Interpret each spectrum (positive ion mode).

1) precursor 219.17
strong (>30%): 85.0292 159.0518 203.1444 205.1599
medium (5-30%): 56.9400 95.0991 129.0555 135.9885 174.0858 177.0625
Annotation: Not annotated. It comes off at 1265 s.

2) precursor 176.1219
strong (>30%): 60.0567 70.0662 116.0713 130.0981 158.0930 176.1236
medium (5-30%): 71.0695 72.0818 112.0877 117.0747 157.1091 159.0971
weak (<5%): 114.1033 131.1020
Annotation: Tentatively Arginine, NC(N)=NCCCC(N)C(=O)O (C6H14N4O2, [M+H]+). Class: Carboxylic acids and derivatives. The selected precursor is its M+1 isotope peak. It comes off at 1267 s.

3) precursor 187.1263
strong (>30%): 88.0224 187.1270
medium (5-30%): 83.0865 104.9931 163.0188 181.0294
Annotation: Small ions: 83.0865 C6H11+. It comes off at 1235 s.

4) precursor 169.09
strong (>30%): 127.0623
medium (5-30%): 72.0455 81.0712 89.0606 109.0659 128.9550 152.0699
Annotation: No confident match or formula. It comes off at 1262 s.

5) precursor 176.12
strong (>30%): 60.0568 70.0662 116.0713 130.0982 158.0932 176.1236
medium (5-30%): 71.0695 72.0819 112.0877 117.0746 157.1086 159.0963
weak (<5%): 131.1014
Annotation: Small ions: 72.0819 C4H10N+, 70.0662 C4H8N+. Possible markers: 70.0662 (proline immonium). It comes off at 1259 s.

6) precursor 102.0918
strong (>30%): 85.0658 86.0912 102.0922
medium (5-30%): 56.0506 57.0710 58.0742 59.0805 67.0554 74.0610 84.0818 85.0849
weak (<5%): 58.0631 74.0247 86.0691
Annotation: Small ions: 85.0658 C5H9O+, 84.0818 C5H10N+, 74.0610 C3H8NO+. Possible markers: 84.0818 (lysine or pipecolate immonium). It comes off at 1246 s.

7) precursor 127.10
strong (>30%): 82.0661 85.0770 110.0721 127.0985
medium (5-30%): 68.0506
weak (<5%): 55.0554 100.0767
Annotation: Small ions: 85.0770 C4H9N2+, 82.0661 C5H8N+, 68.0506 C4H6N+. It comes off at 1258 s.

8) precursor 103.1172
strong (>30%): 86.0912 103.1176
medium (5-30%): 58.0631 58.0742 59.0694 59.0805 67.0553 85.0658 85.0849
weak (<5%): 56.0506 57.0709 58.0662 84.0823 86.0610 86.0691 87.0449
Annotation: No confident match or formula. It comes off at 1257 s.

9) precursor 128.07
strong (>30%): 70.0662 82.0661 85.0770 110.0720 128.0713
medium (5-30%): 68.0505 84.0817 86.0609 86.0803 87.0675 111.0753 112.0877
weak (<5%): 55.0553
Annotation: Small ions: 86.0609 C4H8NO+, 84.0817 C5H10N+, 82.0661 C5H8N+, 70.0662 C4H8N+, 68.0505 C4H6N+. Possible markers: 70.0662 (proline immonium). It comes off at 1265 s.

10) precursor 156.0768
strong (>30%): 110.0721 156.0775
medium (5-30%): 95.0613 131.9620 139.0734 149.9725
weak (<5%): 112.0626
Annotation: Small ions: 95.0613 C5H7N2+. It comes off at 1253 s.

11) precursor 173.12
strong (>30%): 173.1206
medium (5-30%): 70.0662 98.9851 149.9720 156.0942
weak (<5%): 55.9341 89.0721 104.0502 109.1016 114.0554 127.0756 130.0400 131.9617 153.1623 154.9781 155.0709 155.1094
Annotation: Small ions: 104.0502 C7H6N+. It comes off at 1252 s.

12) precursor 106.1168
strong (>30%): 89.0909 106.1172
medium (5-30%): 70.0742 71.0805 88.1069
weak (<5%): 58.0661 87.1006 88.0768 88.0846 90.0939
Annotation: No annotation. It comes off at 1249 s.

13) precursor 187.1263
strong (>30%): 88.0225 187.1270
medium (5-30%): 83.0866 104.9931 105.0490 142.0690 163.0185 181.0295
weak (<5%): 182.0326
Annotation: Small ions: 83.0866 C6H11+. It comes off at 1266 s.

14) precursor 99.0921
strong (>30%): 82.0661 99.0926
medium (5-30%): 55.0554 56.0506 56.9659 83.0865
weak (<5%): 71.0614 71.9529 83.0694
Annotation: Small ions: 82.0661 C5H8N+, 71.0614 C3H7N2+. It comes off at 1255 s.

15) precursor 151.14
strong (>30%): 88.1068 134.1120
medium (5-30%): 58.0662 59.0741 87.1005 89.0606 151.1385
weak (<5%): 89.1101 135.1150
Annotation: Unknown. It comes off at 1236 s.

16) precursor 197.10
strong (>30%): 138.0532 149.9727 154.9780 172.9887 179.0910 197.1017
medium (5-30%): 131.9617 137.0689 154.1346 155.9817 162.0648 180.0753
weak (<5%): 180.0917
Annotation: Not annotated. It comes off at 1263 s.

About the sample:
Organism: Avena barbata
Acquired on: Q Exactive
Preparation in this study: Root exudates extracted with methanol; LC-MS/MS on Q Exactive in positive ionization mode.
Material: root exudate
Method: positive mode, MS/MS, Q Exactive
Extract: methanol
Setting: hydroponic culture
Time: 9 weeks
Project: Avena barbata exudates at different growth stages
Tags: Plant exudates, LCMS, Avena
Accession: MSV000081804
